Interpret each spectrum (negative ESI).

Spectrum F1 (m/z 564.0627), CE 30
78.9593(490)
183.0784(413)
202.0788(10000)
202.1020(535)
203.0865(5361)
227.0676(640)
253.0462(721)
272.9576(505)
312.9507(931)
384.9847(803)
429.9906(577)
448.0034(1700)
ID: Candidate ion formulas, none certain: C15H24N3O16P2- 0.94. Top candidate: [M-H]- of C15H25N3O16P2. If C15H24N3O16P2-: fragment formulas: 429.9906 C6H14N3O15P2-, 384.9847 C9H11N2O11P2-, 253.0462 C10H9N2O6-, 227.0676 C9H11N2O5-, 78.9593 O3P-. The spectrum may be mixed. Elutes at 5.0 min.

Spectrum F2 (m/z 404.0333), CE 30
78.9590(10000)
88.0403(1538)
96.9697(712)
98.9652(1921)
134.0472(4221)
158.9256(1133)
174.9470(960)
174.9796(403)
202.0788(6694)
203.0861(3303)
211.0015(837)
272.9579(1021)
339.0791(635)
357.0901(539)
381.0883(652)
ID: Unassigned. The spectrum may be mixed. Elutes at 5.0 min.

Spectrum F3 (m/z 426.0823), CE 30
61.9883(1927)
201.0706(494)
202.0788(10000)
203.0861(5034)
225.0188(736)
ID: Candidate ion formulas, none certain: C21H16NO9- 0.85. Elutes at 5.0 min.

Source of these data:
MS platform: Thermo Orbitrap Exploris 120
Sample: run type: pooled QC; material: Tumor cells; chromatography: HILIC; ACQUITY UPLC BEH Amide (150 x 2.1 mm, 1.7 μm)
Dataset: Comparative Untargeted Metabolomics of TIGAR-Knockout and Control HT29 CL.16E Cells
